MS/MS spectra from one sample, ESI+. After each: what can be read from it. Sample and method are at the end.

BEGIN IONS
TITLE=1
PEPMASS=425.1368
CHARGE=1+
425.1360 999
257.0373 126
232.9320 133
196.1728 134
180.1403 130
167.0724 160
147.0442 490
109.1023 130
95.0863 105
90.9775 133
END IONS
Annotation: Small ions: 95.0863 C7H11+. Formula: undetermined. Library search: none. RT 4.4 min.

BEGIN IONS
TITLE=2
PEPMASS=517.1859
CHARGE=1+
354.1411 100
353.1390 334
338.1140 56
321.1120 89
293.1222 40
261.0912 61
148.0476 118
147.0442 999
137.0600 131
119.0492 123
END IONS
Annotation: Ion formula probably C30H29O8+. RT 4.5 min.
Peak assignments: 119.0492 C8H7O+ | 137.0600 C8H9O2+ | 147.0442 C9H7O2+ | 261.0912 C18H13O2+ | 321.1120 C20H17O4+ | 353.1390 C21H21O5+

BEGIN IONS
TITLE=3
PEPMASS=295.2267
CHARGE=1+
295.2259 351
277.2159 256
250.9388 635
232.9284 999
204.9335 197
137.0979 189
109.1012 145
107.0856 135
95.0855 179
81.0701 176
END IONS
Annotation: Ion formula probably C18H31O3+. Some main peaks are unassigned, so the spectrum may be mixed. RT 4.5 min.

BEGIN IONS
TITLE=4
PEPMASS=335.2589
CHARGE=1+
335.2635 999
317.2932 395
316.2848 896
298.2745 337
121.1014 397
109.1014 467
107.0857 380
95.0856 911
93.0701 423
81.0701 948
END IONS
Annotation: Small ions: 121.1014 C9H13+, 109.1014 C8H13+, 107.0857 C8H11+, 95.0856 C7H11+, 93.0701 C7H9+, 81.0701 C6H9+. Formula: undetermined. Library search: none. RT 4.5 min.

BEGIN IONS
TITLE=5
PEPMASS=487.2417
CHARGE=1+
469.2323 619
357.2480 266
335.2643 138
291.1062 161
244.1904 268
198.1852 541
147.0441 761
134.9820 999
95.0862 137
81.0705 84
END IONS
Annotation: Losses from the precursor: H2O to 469.2323. Small ions: 95.0862 C7H11+, 81.0705 C6H9+. Formula: undetermined. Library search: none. RT 4.5 min.

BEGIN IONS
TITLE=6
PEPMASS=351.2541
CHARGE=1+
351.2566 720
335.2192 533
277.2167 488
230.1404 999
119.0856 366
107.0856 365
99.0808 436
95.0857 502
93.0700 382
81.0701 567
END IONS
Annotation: Ion formula probably C21H35O4+. This scan alone may not settle the call. RT 4.5 min.

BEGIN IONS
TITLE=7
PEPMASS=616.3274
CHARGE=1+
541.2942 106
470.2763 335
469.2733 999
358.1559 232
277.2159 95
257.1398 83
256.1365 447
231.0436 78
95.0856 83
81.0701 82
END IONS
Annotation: Losses from the precursor: C2H5NO2 to 541.2942. Small ions: 95.0856 C7H11+, 81.0701 C6H9+. Formula: undetermined. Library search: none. RT 4.5 min.

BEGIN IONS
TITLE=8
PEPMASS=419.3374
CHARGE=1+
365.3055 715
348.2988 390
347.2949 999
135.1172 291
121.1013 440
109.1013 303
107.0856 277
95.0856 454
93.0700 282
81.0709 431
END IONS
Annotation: Losses from the precursor: 3 H2O to 365.3055. Tentative formulas, best first: C23H47O6+, score 0.51. If right, neutral C23H46O6, [M+H]+. Under C23H47O6+: assigned ions: 365.3055 C23H41O3+, 347.2949 C23H39O2+, 135.1172 C10H15+, 121.1013 C9H13+, 109.1013 C8H13+, 107.0856 C8H11+, 95.0856 C7H11+, 93.0700 C7H9+, 81.0709 C6H9+. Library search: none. RT 4.5 min.

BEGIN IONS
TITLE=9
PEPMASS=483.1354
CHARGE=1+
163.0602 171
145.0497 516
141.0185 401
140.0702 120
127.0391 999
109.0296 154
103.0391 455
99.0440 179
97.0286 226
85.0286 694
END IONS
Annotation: Ion formula probably C18H27O15+. RT 4.5 min.
Peak assignments: 85.0286 C4H5O2+ | 97.0286 C5H5O2+ | 99.0440 C5H7O2+ | 103.0391 C4H7O3+ | 127.0391 C6H7O3+ | 141.0185 C6H5O4+ | 145.0497 C6H9O4+ | 163.0602 C6H11O5+

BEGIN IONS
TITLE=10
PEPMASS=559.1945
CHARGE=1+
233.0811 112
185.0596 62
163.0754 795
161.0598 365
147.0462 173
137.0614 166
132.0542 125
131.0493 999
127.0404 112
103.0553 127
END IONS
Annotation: Small ions: 103.0553 C8H7+. Formula: undetermined. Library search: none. RT 4.5 min.

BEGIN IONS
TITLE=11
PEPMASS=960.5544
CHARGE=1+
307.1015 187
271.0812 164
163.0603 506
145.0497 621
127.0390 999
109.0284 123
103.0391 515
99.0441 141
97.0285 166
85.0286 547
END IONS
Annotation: Ion formula probably C48H82NO18+. RT 4.6 min.
Peak assignments: 85.0286 C4H5O2+ | 97.0285 C5H5O2+ | 99.0441 C5H7O2+ | 103.0391 C4H7O3+ | 109.0284 C6H5O2+ | 127.0390 C6H7O3+ | 145.0497 C6H9O4+ | 163.0603 C6H11O5+ | 271.0812 C12H15O7+ | 307.1015 C12H19O9+

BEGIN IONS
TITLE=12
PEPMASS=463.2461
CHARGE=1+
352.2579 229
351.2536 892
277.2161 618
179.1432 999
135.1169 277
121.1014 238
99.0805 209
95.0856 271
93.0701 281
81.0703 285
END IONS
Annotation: Small ions: 135.1169 C10H15+, 121.1014 C9H13+, 95.0856 C7H11+, 93.0701 C7H9+, 81.0703 C6H9+. Formula: undetermined. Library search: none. RT 4.6 min.

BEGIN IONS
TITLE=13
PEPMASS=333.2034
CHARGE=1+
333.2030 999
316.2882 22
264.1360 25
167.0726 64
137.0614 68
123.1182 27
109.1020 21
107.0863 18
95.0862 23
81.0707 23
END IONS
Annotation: Ion formula probably C18H30NaO4+. This scan alone may not settle the call. RT 4.6 min.

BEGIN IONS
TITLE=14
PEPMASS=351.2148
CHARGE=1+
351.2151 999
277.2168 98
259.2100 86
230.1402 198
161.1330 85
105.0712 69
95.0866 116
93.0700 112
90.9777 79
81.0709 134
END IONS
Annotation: Ion formula probably C20H31O5+. Another ion of the same compound would help confirm this. RT 4.6 min.

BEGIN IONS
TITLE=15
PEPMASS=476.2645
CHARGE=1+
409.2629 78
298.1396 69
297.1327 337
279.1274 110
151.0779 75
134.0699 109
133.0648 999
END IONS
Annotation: Ion formula probably C26H38NO7+. RT 4.6 min.
Peak assignments: 133.0648 C9H9O+ | 297.1327 C15H21O6+

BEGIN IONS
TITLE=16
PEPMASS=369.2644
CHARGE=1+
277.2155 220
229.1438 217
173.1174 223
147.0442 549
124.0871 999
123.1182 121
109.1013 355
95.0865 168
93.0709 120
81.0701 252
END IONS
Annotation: Ion formula probably C21H37O5+. Another ion of the same compound would help confirm this. RT 4.6 min.
Peak assignments: 81.0701 C6H9+ | 93.0709 C7H9+ | 95.0865 C7H11+ | 109.1013 C8H13+ | 147.0442 C9H7O2+ | 173.1174 C9H17O3+ | 229.1438 C12H21O4+ | 277.2155 C18H29O2+ (C3H8O3 lost)

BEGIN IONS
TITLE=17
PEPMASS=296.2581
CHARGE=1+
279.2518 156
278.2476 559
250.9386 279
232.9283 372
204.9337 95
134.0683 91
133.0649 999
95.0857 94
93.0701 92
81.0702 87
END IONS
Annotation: A weak lead: SPB 18:3;O2, C18H33NO2, [M+H]+. RT 4.6 min.
Peak assignments: 81.0702 C6H9+ | 93.0701 C7H9+ | 95.0857 C7H11+ | 133.0649 C9H9O+ | 278.2476 C18H32NO+ (H2O lost)

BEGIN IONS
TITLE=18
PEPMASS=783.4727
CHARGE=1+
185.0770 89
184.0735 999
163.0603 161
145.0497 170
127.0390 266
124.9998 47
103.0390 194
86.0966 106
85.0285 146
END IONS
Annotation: Small ions: 103.0390 C4H7O3+, 86.0966 C5H12N+, 85.0285 C4H5O2+. Formula: undetermined. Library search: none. RT 4.6 min.

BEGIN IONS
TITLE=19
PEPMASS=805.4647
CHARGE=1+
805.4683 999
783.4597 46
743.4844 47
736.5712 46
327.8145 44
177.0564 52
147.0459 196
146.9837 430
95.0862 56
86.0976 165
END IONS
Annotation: Small ions: 95.0862 C7H11+. Formula: undetermined. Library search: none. RT 4.6 min.

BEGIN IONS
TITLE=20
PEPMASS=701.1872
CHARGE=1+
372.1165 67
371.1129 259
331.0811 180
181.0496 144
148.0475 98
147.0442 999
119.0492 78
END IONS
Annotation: Tentative formulas, best first: C29H37N2O16S+, score 0.30. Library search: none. RT 4.7 min.

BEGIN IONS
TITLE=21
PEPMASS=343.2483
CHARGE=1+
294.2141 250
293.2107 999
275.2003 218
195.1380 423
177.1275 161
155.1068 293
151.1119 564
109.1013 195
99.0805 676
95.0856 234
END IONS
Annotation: A weak lead: FA 18:2;O3 methyl ester, C19H34O5, [M+H]+. RT 4.7 min.
Peak assignments: 95.0856 C7H11+ | 99.0805 C6H11O+ | 109.1013 C8H13+ | 151.1119 C10H15O+ | 155.1068 C9H15O2+ | 177.1275 C12H17O+ | 195.1380 C12H19O2+ | 275.2003 C18H27O2+ (CH8O3 lost) | 293.2107 C18H29O3+ (CH6O2 lost)

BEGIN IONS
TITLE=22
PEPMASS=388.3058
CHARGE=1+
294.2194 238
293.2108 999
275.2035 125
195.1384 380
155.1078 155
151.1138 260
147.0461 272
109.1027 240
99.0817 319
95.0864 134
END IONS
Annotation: Likely formula C21H38O5 ([M+NH4]+, ion C21H42NO5+). RT 4.7 min.
Candidates for C21H38O5 [M+NH4]+, with the chance of each: CCC1OC(=O)C(C)C(O)C(C)CC(C)CC(C)C(=O)C(C)C(O)C1C (9%) | CCC1CC(O)C(C)C(=O)C(C)CC(C)C(C)C(C)C(O)C(C)C(=O)O1 (4%) | CCCC1OC(=O)C(C)C(O)C(C)CC(C)CCC(=O)C(C)C(O)C1C (3%) | not listed (84%)
Peak assignments: 95.0864 C7H11+ | 195.1384 C12H19O2+ | 293.2108 C18H29O3+ (C3H13NO2 lost) | 294.2194 C18H30O3+•

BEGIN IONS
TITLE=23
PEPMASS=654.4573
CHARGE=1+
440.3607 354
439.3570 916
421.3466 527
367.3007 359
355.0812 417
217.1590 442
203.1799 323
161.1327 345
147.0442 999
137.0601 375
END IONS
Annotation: Likely formula C36H60O9 ([M+NH4]+, ion C36H64NO9+). RT 4.7 min.

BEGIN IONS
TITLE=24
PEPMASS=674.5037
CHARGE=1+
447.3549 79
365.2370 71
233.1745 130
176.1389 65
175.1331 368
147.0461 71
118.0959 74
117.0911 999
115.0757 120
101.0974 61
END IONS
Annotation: Tentatively PPG (11), CC(O)COC(C)COC(C)COC(C)COC(C)COC(C)COC(C)COC(C)COC(C)COC(C)COC(C)CO (C33H68O12, [M+NH4]+). Likely class: Organooxygen compounds. RT 4.7 min.
Candidates for C33H68O12 [M+NH4]+, with the chance of each: PPG (11), CC(O)COC(C)COC(C)COC(C)COC(C)COC(C)COC(C)COC(C)COC(C)COC(C)COC(C)CO (69%) | not listed (31%)
Peak assignments: 115.0757 C6H11O2+ | 117.0911 C6H13O2+ | 175.1331 C9H19O3+ | 233.1745 C12H25O4+

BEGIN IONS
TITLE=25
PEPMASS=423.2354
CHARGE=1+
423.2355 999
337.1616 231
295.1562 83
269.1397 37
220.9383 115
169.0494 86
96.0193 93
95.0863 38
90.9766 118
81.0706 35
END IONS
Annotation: Ion formula probably C21H36NaO7+. RT 4.7 min.
Peak assignments: 81.0706 C6H9+ | 95.0863 C7H11+ | 169.0494 C8H9O4+ | 269.1397 C14H21O5+ | 337.1616 C16H26NaO6+ (C5H10O lost) | 423.2355 C21H36NaO7+ precursor

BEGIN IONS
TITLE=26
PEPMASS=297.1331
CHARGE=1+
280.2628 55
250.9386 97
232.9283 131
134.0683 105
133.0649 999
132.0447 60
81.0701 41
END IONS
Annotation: Likely formula C15H20O6 ([M+H]+, ion C15H21O6+). RT 4.7 min.
Peak assignments: 81.0701 C6H9+ | 133.0649 C9H9O+

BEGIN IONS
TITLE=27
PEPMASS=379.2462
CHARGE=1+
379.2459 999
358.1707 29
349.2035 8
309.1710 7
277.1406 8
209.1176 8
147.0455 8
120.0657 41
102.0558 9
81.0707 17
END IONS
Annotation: The ion is C20H36NaO5+. Another ion of the same compound would help confirm this. RT 4.8 min.

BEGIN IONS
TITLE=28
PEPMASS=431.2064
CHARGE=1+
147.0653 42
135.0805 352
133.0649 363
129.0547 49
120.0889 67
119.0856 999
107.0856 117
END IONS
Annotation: Ion formula probably C24H31O7+. RT 4.8 min.
Peak assignments: 107.0856 C8H11+ | 119.0856 C9H11+ | 129.0547 C6H9O3+ | 133.0649 C9H9O+ | 135.0805 C9H11O+ | 147.0653 C6H11O4+

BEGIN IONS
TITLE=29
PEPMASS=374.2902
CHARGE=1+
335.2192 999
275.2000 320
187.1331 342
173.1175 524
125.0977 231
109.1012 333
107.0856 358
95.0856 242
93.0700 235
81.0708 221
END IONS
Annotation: Likely formula C20H36O5 ([M+NH4]+, ion C20H40NO5+). RT 4.8 min.
Peak assignments: 81.0708 C6H9+ | 93.0700 C7H9+ | 95.0856 C7H11+ | 107.0856 C8H11+ | 109.1012 C8H13+ | 173.1175 C9H17O3+ | 187.1331 C10H19O3+ | 275.2000 C18H27O2+ (C2H13NO3 lost)

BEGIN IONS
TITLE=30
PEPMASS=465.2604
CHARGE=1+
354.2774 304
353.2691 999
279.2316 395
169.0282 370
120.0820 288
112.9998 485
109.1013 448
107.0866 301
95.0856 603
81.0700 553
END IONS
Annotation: Ion formula probably C24H37N2O7+. Another ion of the same compound would help confirm this. RT 4.8 min.
Peak assignments: 81.0700 C6H9+ | 95.0856 C7H11+ | 107.0866 C8H11+ | 109.1013 C8H13+ | 279.2316 C18H31O2+ | 353.2691 C21H37O4+

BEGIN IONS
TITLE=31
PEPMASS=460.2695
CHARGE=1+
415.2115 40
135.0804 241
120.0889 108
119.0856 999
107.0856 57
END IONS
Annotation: Likely formula C26H34O6 ([M+NH4]+, ion C26H38NO6+). This scan alone may not settle the call. RT 4.8 min.
Peak assignments: 107.0856 C8H11+ | 119.0856 C9H11+ | 135.0804 C9H11O+ | 415.2115 C24H31O6+ (C2H7N lost)

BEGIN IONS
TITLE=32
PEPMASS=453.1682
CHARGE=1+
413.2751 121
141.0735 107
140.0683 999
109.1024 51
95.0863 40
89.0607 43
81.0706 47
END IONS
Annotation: Ion formula probably C24H30KO6+. This scan alone may not settle the call. RT 4.9 min.

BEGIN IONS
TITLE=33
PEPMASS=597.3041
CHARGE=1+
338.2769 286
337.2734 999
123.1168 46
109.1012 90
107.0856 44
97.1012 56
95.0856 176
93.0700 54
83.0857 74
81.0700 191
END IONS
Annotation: A weak lead: LPI 18:2, C27H49O12P, [M+H]+. RT 4.9 min.
Peak assignments: 81.0700 C6H9+ | 83.0857 C6H11+ | 93.0700 C7H9+ | 95.0856 C7H11+ | 97.1012 C7H13+ | 107.0856 C8H11+ | 109.1012 C8H13+ | 123.1168 C9H15+ | 337.2734 C21H37O3+

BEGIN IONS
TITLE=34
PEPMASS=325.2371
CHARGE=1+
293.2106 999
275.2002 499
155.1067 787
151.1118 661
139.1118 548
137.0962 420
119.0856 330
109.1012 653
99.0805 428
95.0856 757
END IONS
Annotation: A weak lead: FA 18:3;O2 methyl ester, C19H32O4, [M+H]+. RT 4.9 min.
Peak assignments: 95.0856 C7H11+ | 99.0805 C6H11O+ | 109.1012 C8H13+ | 119.0856 C9H11+ | 137.0962 C9H13O+ | 139.1118 C9H15O+ | 151.1118 C10H15O+ | 155.1067 C9H15O2+ | 275.2002 C18H27O2+ (CH6O2 lost) | 293.2106 C18H29O3+ (CH4O lost)

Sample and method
Organism: Zea mays
Mass spectrometer: Q-Exactive
Preparation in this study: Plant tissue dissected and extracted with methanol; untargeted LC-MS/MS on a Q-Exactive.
Material: corn plant tissue
Treatment: untreated control
Extract: methanol
Title: Corn-Bacillus Interaction V
Repository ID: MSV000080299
